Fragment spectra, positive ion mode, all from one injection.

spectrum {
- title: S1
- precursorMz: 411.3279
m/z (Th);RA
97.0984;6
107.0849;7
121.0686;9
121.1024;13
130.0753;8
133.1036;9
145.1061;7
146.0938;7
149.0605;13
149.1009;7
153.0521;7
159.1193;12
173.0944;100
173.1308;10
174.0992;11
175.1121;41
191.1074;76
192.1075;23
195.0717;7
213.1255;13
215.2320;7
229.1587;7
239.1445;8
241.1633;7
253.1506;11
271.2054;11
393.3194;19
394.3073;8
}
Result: Tentative composition C28H43O2+. Eluted at 7.8 min.

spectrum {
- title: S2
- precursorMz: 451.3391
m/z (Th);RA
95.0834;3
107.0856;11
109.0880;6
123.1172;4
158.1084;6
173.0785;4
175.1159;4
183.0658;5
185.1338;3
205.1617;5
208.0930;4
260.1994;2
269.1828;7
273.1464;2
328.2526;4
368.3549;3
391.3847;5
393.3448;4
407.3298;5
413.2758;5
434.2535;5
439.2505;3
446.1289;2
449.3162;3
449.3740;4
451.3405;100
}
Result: Fragments with one fitting formula: 123.1172 C9H15+, 107.0856 C8H11+. No confident formula. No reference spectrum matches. Eluted at 7.9 min.

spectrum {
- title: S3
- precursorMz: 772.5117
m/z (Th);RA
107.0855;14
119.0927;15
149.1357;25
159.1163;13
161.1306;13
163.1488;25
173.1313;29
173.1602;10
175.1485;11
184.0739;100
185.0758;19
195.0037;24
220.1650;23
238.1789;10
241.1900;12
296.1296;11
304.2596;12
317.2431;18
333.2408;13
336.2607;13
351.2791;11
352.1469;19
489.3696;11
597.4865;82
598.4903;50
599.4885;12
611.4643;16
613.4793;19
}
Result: Likely the lipid PS 35:3 (C41H74NO10P, [M+H]+). Eluted at 7.9 min.
Peak assignments: 107.0855: C8H11+; 159.1163: C12H15+; 163.1488: C12H19+; 173.1313: C13H17+; 175.1485: C13H19+; 184.0739: C5H15NO4P+; 195.0037: C5H8O6P+; 238.1789: C14H24NO2+; 296.1296: C18H18NO3+; 333.2408: C21H33O3+; 489.3696: C27H54O5P+; 598.4903: C35H69NO4P+

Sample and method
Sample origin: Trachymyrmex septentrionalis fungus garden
Mass spectrometer: maXis
Method: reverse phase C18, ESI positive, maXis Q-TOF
Latitude and longitude as deposited: 34.41 N, 78.98 W
Material: fungus garden
Extract: dichloromethane-methanol 2:1
Dataset: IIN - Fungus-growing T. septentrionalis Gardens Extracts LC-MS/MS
Tags: Trachymyrmex septentrionalis, Fungus-growing ants
